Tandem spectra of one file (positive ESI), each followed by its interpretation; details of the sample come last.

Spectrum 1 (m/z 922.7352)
{107.0857, 53} [C8H11+]  {109.1015, 207} [C8H13+]  {121.1014, 48} [C9H13+]  {123.1170, 59} [C9H15+]  {133.1016, 42} [C10H13+]  {135.8358, 42}  {145.1016, 113} [C11H13+]  {147.1175, 48} [C11H15+]  {159.1171, 159} [C12H15+]  {161.1328, 65} [C12H17+]  {180.1024, 116} [C10H14NO2+]  {199.1489, 52} [C15H19+]  {213.1642, 100} [C16H21+]  {215.1795, 56} [C16H23+]  {224.8826, 44}  {227.1796, 96} [C17H23+]  {241.1953, 82} [C18H25+]  {253.1954, 146} [C19H25+]  {255.2108, 110} [C19H27+]  {307.2425, 60} [C23H31+]  {325.2519, 88}  {363.3048, 112} [C27H39+]  {381.3156, 749} [C27H41O+]  {382.3193, 159}  {399.3262, 1000} [C27H43O2+]  {400.3301, 284}  {417.3370, 934} [C27H45O3+]  {418.3407, 230}  {433.7891, 44}  {435.3461, 68}  {453.3571, 59} [C27H49O5+]  {470.3848, 210} [C27H52NO5+]  {471.3091, 162}  {480.9300, 42}  {639.8338, 48}  {775.6256, 49} [C51H83O5+].
Call: Likely Latimerol, CC(CCCC(CO)CO)C1CCC2C3C(O)CC4CC(O)CCC4(C)C3CC(O)C12C or a close isomer (C27H48O5, [2M+NH4]+). Likely class: Steroids and steroid derivatives. Another ion of the same compound would help confirm this. (p = 0.82). tR 4.3 min.

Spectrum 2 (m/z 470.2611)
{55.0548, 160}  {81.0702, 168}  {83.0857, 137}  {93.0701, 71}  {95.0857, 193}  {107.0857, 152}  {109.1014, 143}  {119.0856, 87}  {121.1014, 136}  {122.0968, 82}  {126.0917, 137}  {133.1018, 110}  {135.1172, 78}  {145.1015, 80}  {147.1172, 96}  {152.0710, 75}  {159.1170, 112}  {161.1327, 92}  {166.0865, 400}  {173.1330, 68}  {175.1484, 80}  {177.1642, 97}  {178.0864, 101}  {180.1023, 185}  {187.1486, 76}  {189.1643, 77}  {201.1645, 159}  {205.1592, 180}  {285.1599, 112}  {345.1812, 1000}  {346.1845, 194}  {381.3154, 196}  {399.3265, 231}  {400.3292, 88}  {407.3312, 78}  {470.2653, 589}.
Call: Small ions: 173.1330 C13H17+, 161.1327 C12H17+, 159.1170 C12H15+, 152.0710 C8H10NO2+, 147.1172 C11H15+, 145.1015 C11H13+, 135.1172 C10H15+, 133.1018 C10H13+, 126.0917 C7H12NO+, 122.0968 C8H12N+, 121.1014 C9H13+, 119.0856 C9H11+, 109.1014 C8H13+, 107.0857 C8H11+, 95.0857 C7H11+, 93.0701 C7H9+, 83.0857 C6H11+, 81.0702 C6H9+, 55.0548 C4H7+. No confident formula. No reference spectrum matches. tR 4.4 min.

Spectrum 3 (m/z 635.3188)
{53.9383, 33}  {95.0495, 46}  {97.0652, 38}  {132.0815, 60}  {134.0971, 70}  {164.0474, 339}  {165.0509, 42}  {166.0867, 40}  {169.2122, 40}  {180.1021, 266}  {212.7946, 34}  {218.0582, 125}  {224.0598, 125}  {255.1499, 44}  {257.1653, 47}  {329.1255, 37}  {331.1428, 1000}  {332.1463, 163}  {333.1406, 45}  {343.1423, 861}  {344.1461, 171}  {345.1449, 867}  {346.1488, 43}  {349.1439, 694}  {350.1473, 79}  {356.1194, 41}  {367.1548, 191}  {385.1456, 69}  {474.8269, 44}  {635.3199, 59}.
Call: Small ions: 134.0971 C9H12N+, 132.0815 C9H10N+. Tentative formulas, best first: C32H47N2O11+ (94% of fragment height). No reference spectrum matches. tR 4.5 min.

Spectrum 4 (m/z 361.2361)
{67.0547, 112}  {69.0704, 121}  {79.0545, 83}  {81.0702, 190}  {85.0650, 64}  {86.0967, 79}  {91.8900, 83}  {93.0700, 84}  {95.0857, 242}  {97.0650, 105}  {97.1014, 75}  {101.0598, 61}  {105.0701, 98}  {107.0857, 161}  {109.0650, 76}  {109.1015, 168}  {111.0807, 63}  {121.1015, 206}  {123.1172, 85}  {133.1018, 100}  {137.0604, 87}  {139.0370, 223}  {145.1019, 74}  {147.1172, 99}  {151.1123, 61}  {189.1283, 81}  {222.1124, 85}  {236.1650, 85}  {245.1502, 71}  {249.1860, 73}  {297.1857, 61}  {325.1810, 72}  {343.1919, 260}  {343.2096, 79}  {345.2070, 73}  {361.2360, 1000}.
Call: Small ions: 151.1123 C10H15O+, 147.1172 C11H15+, 145.1019 C11H13+, 137.0604 C8H9O2+, 133.1018 C10H13+, 123.1172 C9H15+, 121.1015 C9H13+, 111.0807 C7H11O+, 109.1015 C8H13+, 109.0650 C7H9O+, 107.0857 C8H11+, 105.0701 C8H9+, 101.0598 C5H9O2+, 97.1014 C7H13+, 97.0650 C6H9O+, 95.0857 C7H11+, 93.0700 C7H9+, 86.0967 C5H12N+, 85.0650 C5H9O+, 81.0702 C6H9+, 79.0545 C6H7+, 69.0704 C5H9+, 67.0547 C5H7+. Commonly read as 86.0967 (leucine or isoleucine immonium), though other structures fit. No confident formula. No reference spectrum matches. tR 4.6 min.

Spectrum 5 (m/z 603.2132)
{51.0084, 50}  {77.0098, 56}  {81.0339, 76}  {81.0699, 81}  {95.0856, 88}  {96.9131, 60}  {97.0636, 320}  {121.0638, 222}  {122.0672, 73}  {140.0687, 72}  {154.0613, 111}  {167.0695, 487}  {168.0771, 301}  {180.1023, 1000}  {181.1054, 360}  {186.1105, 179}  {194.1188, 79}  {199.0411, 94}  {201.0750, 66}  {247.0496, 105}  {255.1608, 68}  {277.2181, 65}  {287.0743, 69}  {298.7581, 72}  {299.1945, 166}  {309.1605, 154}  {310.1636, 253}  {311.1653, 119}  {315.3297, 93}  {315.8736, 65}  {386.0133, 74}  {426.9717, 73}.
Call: Small ions: 168.0771 C7H10N3O2+, 154.0613 C6H8N3O2+, 95.0856 C7H11+, 81.0699 C6H9+, 81.0339 C5H5O+. No confident formula. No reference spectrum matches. tR 4.6 min.

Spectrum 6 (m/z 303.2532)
{55.0549, 53} [C4H7+]  {57.0705, 40} [C4H9+]  {67.0547, 78} [C5H7+]  {69.0703, 163} [C5H9+]  {81.0702, 197} [C6H9+]  {83.0858, 143} [C6H11+]  {88.0759, 43}  {93.0701, 84} [C7H9+]  {95.0857, 179} [C7H11+]  {97.0650, 51} [C6H9O+]  {97.1014, 155} [C7H13+]  {99.0807, 33}  {105.0701, 57} [C8H9+]  {107.0858, 87} [C8H11+]  {109.1015, 114} [C8H13+]  {111.1172, 60} [C8H15+]  {119.0858, 65} [C9H11+]  {121.1015, 139} [C9H13+]  {123.1172, 57} [C9H15+]  {124.0762, 105}  {125.0965, 39}  {133.1015, 82} [C10H13+]  {135.1173, 177} [C10H15+]  {139.1123, 37}  {147.1173, 68} [C11H15+]  {149.1331, 59} [C11H17+]  {151.1123, 36}  {153.1277, 36}  {161.1326, 95} [C12H17+]  {175.1485, 38}  {180.1023, 1000}  {181.1057, 48}  {217.1956, 156} [C16H25+ (CH10O4 lost)]  {218.1988, 55}  {235.2056, 83} [C16H27O+ (CH8O3 lost)]  {253.2160, 34}.
Call: C17H35O4+; most likely C17H34O4 as [M+H]+. No structure assigned. Likely class: Fatty Acyls. (p = 0.92). tR 4.6 min.
Possible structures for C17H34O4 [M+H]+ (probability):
  methyl 9,16-dihydroxyhexadecanoate, COC(=O)CCCCCCCC(O)CCCCCCCO: 0.15
  methyl 10,16-dihydroxyhexadecanoate, COC(=O)CCCCCCCCC(O)CCCCCCO: 0.10
  methyl 8,16-dihydroxyhexadecanoate, COC(=O)CCCCCCC(O)CCCCCCCCO: 0.04
  other: 0.71

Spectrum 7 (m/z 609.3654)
{124.0761, 64} [C7H10NO+]  {180.1024, 800} [C10H14NO2+]  {181.1059, 101}  {194.1183, 1000} [C11H16NO2+]  {195.1219, 100}  {303.1707, 65} [C17H23N2O3+]  {305.1866, 53} [C17H25N2O3+]  {317.1864, 406} [C18H25N2O3+]  {318.1901, 84}.
Call: Best ion formula, uncertain: C34H49N4O6+. Likely class: Tetrapyrroles and derivatives. (p = 0.74). tR 4.6 min.

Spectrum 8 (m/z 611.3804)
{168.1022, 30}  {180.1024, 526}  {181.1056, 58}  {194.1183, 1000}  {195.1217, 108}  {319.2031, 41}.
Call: Tentative formulas, best first: C34H51N4O6+ (100% of fragment height). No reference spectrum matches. tR 4.8 min.

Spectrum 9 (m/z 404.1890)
{57.0704, 48} [C4H9+]  {69.0702, 49} [C5H9+]  {81.0701, 89} [C6H9+]  {83.0856, 45} [C6H11+]  {91.8881, 58}  {91.8906, 60}  {93.0700, 53} [C7H9+]  {95.0857, 89} [C7H11+]  {97.0649, 52} [C6H9O+]  {105.0700, 49} [C8H9+]  {106.0502, 51} [C3H8NO3+]  {107.0859, 46} [C8H11+]  {109.1014, 58} [C8H13+]  {121.1016, 52} [C9H13+]  {123.1170, 58} [C9H15+]  {135.1172, 68} [C10H15+]  {145.0611, 75}  {145.1017, 52} [C11H13+]  {149.1325, 46} [C11H17+]  {159.1167, 48} [C12H15+]  {165.0915, 55} [C10H13O2+]  {191.1071, 47} [C12H15O2+]  {250.0895, 48} [C13H16NO2S+]  {302.1209, 79} [C17H20NO2S+]  {325.2534, 60}  {325.8501, 44}  {326.1208, 95} [C19H20NO2S+ (C3H10O2 lost)]  {353.1449, 207} [C21H23NO2S+•]  {353.2472, 57}  {354.1470, 58}  {368.1685, 1000} [C22H26NO2S+ (2 H2O lost)]  {369.1713, 257}  {371.2583, 106}  {386.1791, 430} [C22H28NO3S+ (H2O lost)]  {387.1825, 136}  {404.1895, 137} [C22H30NO4S+ precursor].
Call: Best ion formula, uncertain: C22H30NO4S+. (p = 0.51). tR 4.9 min.
Possible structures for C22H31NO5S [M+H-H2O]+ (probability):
  Latrunculin, CC1=CC(=O)OC2CC(CCC(C)C=CC=CCC1)OC(O)(C1CSC(=O)N1)C2: 0.21
  other: 0.79

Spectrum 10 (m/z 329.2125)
{55.0548, 170} [C4H7+]  {67.0547, 382} [C5H7+]  {69.0704, 163} [C5H9+]  {71.0859, 164} [C5H11+]  {79.0545, 263} [C6H7+]  {81.0701, 392} [C6H9+]  {83.0858, 252} [C6H11+]  {93.0700, 396} [C7H9+]  {95.0856, 464} [C7H11+]  {97.0650, 157} [C6H9O+]  {97.1014, 183} [C7H13+]  {105.0702, 115} [C8H9+]  {107.0857, 309} [C8H11+]  {109.1015, 382} [C8H13+]  {119.0859, 223} [C9H11+]  {121.1015, 341} [C9H13+]  {123.1172, 139} [C9H15+]  {125.0964, 206} [C8H13O+]  {133.1017, 160} [C10H13+]  {135.1173, 270} [C10H15+]  {139.1120, 226} [C9H15O+]  {149.1329, 189} [C11H17+]  {155.1070, 153} [C9H15O2+]  {161.1329, 192} [C12H17+]  {173.1178, 129} [C9H17O3+]  {193.1232, 516} [C12H17O2+]  {195.1386, 133} [C12H19O2+]  {217.1226, 328} [C14H17O2+]  {231.1380, 192} [C15H19O2+ (C6H10O lost)]  {233.1539, 114} [C15H21O2+ (C6H8O lost)]  {277.2169, 470}  {285.1859, 178} [C19H25O2+ (C2H4O lost)]  {295.2263, 225}  {296.0685, 262}  {311.2017, 302} [C21H27O2+ (H2O lost)]  {329.2115, 1000} [C21H29O3+ precursor].
Call: Best ion formula, uncertain: C21H29O3+. (p = 0.69). tR 4.9 min.

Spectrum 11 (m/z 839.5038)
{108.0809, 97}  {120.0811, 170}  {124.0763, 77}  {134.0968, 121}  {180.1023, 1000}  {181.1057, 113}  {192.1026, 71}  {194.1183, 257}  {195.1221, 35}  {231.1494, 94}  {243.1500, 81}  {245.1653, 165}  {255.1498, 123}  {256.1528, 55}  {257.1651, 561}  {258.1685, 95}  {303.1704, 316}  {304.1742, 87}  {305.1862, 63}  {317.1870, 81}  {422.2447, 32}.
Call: Small ions: 134.0968 C9H12N+, 124.0763 C7H10NO+, 120.0811 C8H10N+, 108.0809 C7H10N+. Commonly read as 120.0811 (phenylalanine immonium), though other structures fit. No confident formula. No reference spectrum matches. tR 4.9 min.

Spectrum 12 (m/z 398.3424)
{55.0548, 19} [C4H7+]  {57.0704, 44} [C4H9+]  {71.0860, 37} [C5H11+]  {80.0340, 15}  {81.0701, 35} [C6H9+]  {85.0285, 32}  {95.0856, 44} [C7H11+]  {101.0599, 28}  {109.1013, 35} [C8H13+]  {110.0835, 18}  {111.0445, 29}  {123.0808, 20} [C8H11O+]  {129.0547, 27}  {135.1170, 20} [C10H15+]  {145.1016, 22} [C11H13+]  {147.0654, 19}  {194.9137, 17}  {212.9194, 19}  {296.2953, 138} [C19H38NO+]  {297.2990, 51}  {341.2317, 17}  {345.2784, 20}  {398.3422, 1000} [C27H44NO+ precursor].
Call: Best ion formula, uncertain: C27H44NO+. (p = 0.75). tR 5.2 min.
Possible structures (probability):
  CC(C)CCCC(C)C1CCC2C3NC(=O)C=C4C=CCCC4(C)C3CCC12C as [M+H]+: 0.10
  CC(C)CCCC(C)C1CCC2C3CC(=NO)C4=CC=CCC4(C)C3CCC12C as [M+H]+: 0.08
  CC(C)CCCC(C)C1CCC2C3CCC4CC(=O)C(=NO)CC4(C)C3CCC12C as [M+H-H2O]+: 0.05
  other: 0.77

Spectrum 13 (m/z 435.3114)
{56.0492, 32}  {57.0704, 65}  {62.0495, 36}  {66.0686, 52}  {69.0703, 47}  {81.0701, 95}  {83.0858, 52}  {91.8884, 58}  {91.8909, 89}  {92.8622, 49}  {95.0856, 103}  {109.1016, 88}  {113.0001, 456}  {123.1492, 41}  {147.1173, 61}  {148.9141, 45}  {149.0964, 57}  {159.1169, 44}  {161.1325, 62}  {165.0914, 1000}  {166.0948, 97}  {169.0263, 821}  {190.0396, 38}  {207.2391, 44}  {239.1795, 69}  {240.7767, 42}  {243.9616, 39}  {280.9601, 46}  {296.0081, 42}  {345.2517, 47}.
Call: Best ion formula, uncertain: C26H43O5+. Some main peaks are unassigned, so the spectrum may be mixed. tR 5.4 min.

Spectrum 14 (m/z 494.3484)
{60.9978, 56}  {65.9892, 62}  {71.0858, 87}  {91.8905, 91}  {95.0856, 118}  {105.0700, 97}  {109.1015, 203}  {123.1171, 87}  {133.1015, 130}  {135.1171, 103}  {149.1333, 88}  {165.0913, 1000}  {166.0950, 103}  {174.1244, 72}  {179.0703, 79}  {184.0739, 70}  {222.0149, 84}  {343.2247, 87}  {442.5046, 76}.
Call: Small ions: 174.1244 C7H16N3O2+, 149.1333 C11H17+, 135.1171 C10H15+, 133.1015 C10H13+, 123.1171 C9H15+, 109.1015 C8H13+, 105.0700 C8H9+, 95.0856 C7H11+, 71.0858 C5H11+. No confident formula. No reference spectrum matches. tR 5.6 min.

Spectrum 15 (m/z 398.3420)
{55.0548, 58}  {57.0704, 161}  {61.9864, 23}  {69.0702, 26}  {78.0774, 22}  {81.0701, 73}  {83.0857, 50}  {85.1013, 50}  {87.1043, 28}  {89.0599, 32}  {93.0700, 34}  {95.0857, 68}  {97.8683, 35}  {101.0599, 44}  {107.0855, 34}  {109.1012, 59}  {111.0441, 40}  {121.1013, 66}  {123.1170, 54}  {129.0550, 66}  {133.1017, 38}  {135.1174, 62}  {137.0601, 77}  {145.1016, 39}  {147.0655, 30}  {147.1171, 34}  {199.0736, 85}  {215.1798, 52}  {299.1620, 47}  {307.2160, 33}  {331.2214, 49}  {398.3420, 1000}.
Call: Small ions: 147.1171 C11H15+, 147.0655 C6H11O4+, 145.1016 C11H13+, 137.0601 C8H9O2+, 135.1174 C10H15+, 133.1017 C10H13+, 129.0550 C6H9O3+, 123.1170 C9H15+, 121.1013 C9H13+, 111.0441 C6H7O2+, 109.1012 C8H13+, 107.0855 C8H11+, 101.0599 C5H9O2+, 95.0857 C7H11+, 93.0700 C7H9+, 89.0599 C4H9O2+, 85.1013 C6H13+, 83.0857 C6H11+, 81.0701 C6H9+, 69.0702 C5H9+, 57.0704 C4H9+, 55.0548 C4H7+. Commonly read as 89.0599 (polyethylene glycol unit), though other structures fit. No confident formula. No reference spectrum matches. tR 5.7 min.

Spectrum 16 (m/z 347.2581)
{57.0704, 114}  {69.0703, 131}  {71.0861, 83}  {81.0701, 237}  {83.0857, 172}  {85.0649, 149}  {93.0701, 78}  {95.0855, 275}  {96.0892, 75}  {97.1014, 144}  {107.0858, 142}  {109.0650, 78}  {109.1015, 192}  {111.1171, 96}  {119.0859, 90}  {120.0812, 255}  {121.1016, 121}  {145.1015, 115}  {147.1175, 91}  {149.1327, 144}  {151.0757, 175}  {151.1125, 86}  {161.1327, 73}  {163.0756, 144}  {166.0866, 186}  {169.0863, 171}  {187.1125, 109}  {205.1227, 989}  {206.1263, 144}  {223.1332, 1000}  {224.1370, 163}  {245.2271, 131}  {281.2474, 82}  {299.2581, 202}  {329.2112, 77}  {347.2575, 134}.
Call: Tentative formulas, best first: C22H35O3+ (82% of fragment height). Under C22H35O3+: fragment formulas: 281.2474 C18H33O2+, 245.2271 C18H29+, 223.1332 C13H19O3+, 205.1227 C13H17O2+, 187.1125 C13H15O+, 169.0863 C9H13O3+, 163.0756 C10H11O2+, 161.1327 C12H17+, 151.1125 C10H15O+, 151.0757 C9H11O2+, 149.1327 C11H17+, 147.1175 C11H15+, 145.1015 C11H13+, 121.1016 C9H13+, 119.0859 C9H11+, 111.1171 C8H15+, 109.1015 C8H13+, 109.0650 C7H9O+, 107.0858 C8H11+, 97.1014 C7H13+, 95.0855 C7H11+, 93.0701 C7H9+, 85.0649 C5H9O+, 83.0857 C6H11+, 81.0701 C6H9+, 71.0861 C5H11+, 69.0703 C5H9+, 57.0704 C4H9+. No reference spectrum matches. tR 5.8 min.

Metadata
Organism: Homo sapiens
Mass spectrometer: Q Exactive
Preparation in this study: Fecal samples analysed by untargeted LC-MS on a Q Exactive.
Material: feces
Clinical group: inflammatory bowel disease
Data set: IBD Stool Samples Metabolomics
Accession: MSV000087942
